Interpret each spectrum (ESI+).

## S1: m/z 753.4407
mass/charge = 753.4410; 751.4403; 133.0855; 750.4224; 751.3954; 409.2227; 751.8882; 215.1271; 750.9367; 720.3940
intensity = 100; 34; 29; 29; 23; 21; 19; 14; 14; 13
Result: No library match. No confident formula. Small ions: 133.0855 C6H13O3+. Possible markers: 133.0855 (polyethylene glycol unit). RT = 4.4 min

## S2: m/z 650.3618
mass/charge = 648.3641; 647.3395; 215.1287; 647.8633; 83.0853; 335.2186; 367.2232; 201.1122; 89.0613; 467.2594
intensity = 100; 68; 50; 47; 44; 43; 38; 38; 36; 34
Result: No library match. No confident formula. Small ions: 83.0853 C6H11+. RT = 4.5 min

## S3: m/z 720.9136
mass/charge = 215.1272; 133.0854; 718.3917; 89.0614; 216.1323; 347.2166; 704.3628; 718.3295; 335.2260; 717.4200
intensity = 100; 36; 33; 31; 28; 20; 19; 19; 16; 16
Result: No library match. No confident formula. Small ions: 133.0854 C6H13O3+. Possible markers: 133.0854 (polyethylene glycol unit). RT = 4.6 min

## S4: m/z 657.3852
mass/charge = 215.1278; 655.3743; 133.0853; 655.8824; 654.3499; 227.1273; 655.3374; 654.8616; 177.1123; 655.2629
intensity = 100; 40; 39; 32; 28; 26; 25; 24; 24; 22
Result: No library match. No confident formula. Small ions: 133.0853 C6H13O3+. Possible markers: 133.0853 (polyethylene glycol unit). RT = 4.6 min

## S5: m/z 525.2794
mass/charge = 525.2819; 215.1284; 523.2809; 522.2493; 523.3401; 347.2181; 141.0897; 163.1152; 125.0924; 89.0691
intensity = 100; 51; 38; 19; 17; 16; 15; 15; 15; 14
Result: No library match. No confident formula. RT = 4.5 min

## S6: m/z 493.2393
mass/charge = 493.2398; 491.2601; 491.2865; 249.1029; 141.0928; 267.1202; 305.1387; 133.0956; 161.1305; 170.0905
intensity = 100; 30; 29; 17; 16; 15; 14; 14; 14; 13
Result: Best ion formula, uncertain: C24H38NaO9+. This ion alone may not settle the call. RT = 4.5 min

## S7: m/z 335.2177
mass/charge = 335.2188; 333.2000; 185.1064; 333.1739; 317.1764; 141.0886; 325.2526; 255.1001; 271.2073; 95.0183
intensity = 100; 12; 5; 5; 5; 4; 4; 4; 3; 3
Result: Best ion formula, uncertain: C18H32NaO4+. A better scan would help confirm this. RT = 4.5 min

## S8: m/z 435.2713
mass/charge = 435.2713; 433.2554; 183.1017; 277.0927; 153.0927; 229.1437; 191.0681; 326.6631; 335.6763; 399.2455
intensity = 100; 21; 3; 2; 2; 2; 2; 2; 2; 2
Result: Best ion formula, uncertain: C23H40NaO6+. RT = 4.3 min

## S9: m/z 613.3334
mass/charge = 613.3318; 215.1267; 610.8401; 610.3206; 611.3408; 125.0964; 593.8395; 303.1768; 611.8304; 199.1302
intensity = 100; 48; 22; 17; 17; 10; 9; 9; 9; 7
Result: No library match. No confident formula. RT = 4.6 min

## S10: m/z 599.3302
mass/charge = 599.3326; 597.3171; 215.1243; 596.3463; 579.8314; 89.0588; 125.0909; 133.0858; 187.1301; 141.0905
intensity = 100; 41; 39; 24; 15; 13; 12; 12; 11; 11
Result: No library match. No confident formula. Small ions: 141.0905 C8H13O2+, 133.0858 C6H13O3+, 89.0588 C4H9O2+. Possible markers: 133.0858 (polyethylene glycol unit), 89.0588 (polyethylene glycol unit). RT = 4.5 min

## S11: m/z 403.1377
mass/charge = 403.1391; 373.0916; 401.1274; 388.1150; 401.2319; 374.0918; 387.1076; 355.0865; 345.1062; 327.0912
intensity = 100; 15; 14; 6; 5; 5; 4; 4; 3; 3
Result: Ion C21H23O8+, likely [M+H]+ of C21H22O8; structure open. RT = 4.4 min

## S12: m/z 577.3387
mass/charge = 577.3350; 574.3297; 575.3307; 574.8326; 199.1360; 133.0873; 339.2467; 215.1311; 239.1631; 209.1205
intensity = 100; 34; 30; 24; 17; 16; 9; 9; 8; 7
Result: Best ion formula, uncertain: C32H49O9+. A better scan would help confirm this. RT = 4.3 min

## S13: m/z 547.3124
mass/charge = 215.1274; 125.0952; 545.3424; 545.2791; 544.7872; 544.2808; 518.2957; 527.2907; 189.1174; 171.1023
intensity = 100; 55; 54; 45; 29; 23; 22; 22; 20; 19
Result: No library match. No confident formula. RT = 4.5 min

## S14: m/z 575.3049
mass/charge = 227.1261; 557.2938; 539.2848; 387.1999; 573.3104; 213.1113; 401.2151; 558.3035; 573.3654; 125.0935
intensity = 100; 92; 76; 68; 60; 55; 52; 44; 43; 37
assignment = C12H19O4+; C28H45O11+ (loss of H2O); C28H43O10+ (loss of 2 H2O); C19H31O8+; -; C11H17O4+; C20H33O8+; C28H46O11+•; -; -
Result: Best ion formula, uncertain: C28H47O12+. RT = 4.7 min

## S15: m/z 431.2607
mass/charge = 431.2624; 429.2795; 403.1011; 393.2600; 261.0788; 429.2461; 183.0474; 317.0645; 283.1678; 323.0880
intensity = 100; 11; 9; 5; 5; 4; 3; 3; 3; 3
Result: Best ion formula, uncertain: C20H40NaO8+. This ion alone may not settle the call. RT = 4.7 min

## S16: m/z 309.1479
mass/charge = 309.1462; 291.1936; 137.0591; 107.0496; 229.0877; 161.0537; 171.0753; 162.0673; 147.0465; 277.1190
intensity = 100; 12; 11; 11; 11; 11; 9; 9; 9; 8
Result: Best ion formula, uncertain: C20H21O3+. RT = 4.6 min

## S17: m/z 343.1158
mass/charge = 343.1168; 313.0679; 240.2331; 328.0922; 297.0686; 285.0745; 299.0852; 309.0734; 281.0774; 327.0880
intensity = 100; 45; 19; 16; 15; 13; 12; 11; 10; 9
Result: Ion C19H19O6+, likely [M+H]+ of C19H18O6; structure open. RT = 4.6 min

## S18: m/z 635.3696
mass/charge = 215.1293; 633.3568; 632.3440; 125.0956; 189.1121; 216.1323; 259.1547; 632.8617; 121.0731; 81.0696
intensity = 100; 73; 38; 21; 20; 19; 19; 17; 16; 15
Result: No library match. No confident formula. Small ions: 125.0956 C8H13O+, 81.0696 C6H9+. RT = 4.6 min

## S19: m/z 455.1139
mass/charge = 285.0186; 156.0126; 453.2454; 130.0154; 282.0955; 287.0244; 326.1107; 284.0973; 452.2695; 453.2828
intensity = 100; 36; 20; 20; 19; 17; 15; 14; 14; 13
assignment = C10H10ClN4O2S+; -; -; C4H5ClN3+; C11H14N4O5+•; -; -; C13H19ClN3S+; -; -
Result: Ion C19H24ClN4O5S+, likely [M+H]+ of C19H23ClN4O5S; structure open. A better scan would help confirm this. Confidence 0.75. RT = 4.4 min.
Structure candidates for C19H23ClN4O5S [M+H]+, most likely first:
0.13 O=C(O)CCCCCCCC(=O)Nc1ccc(S(=O)(=O)Nc2ccc(Cl)nn2)cc1 (in silico)
0.87 something else

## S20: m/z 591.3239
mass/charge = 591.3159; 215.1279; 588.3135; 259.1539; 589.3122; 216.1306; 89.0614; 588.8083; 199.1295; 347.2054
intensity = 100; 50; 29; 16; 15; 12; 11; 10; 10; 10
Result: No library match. No confident formula. RT = 4.6 min

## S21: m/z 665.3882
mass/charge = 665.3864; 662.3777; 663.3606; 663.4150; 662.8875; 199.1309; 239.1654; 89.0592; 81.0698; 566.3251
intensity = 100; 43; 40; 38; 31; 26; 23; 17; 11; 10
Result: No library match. No confident formula. Small ions: 89.0592 C4H9O2+, 81.0698 C6H9+. Possible markers: 89.0592 (polyethylene glycol unit). RT = 4.4 min

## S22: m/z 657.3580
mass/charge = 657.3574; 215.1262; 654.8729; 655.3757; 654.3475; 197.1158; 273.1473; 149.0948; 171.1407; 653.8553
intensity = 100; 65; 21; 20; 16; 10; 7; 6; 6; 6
assignment = C35H54NaO10+ precursor; C11H19O4+; -; -; -; C11H17O3+; C17H21O3+; C10H13O+; -; -
Result: Best ion formula, uncertain: C35H54NaO10+. A better scan would help confirm this. Confidence 0.74. RT = 4.6 min

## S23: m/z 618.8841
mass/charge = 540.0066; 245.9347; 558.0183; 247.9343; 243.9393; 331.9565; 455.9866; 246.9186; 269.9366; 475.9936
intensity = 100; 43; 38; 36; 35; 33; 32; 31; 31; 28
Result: Reads as inorganic or metal-containing ion. Confidence 0.80. RT = 4.4 min

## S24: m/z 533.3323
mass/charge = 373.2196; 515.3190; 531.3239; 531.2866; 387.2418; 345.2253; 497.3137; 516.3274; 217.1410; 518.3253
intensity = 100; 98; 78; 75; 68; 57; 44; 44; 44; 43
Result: Best ion formula, uncertain: C27H49O10+. A better scan would help confirm this. RT = 4.7 min

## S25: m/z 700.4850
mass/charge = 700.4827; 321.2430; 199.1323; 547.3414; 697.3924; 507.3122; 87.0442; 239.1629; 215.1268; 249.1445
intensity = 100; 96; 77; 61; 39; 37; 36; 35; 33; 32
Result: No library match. No confident formula. Small ions: 87.0442 C4H7O2+. RT = 4.3 min

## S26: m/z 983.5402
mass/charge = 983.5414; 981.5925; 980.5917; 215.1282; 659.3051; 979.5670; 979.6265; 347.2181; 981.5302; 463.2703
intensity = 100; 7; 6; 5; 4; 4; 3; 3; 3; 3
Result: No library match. No confident formula. RT = 4.5 min

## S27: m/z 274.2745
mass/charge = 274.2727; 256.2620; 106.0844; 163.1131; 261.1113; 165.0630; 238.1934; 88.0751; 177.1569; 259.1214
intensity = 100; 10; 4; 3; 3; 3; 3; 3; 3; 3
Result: Best ion formula, uncertain: C16H36NO2+. RT = 4.5 min

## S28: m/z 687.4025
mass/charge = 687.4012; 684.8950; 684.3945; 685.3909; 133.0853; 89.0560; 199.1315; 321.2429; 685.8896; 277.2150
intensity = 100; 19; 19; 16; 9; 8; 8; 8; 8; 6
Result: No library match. No confident formula. Small ions: 133.0853 C6H13O3+. Possible markers: 133.0853 (polyethylene glycol unit). RT = 4.4 min

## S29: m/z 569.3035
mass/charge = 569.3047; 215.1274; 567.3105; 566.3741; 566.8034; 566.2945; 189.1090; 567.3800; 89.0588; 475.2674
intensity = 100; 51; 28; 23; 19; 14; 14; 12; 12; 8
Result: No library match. No confident formula. Small ions: 89.0588 C4H9O2+. Possible markers: 89.0588 (polyethylene glycol unit). RT = 4.5 min

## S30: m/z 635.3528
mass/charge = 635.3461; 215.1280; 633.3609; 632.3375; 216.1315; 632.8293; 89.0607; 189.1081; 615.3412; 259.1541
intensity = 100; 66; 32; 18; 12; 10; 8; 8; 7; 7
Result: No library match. No confident formula. RT = 4.6 min
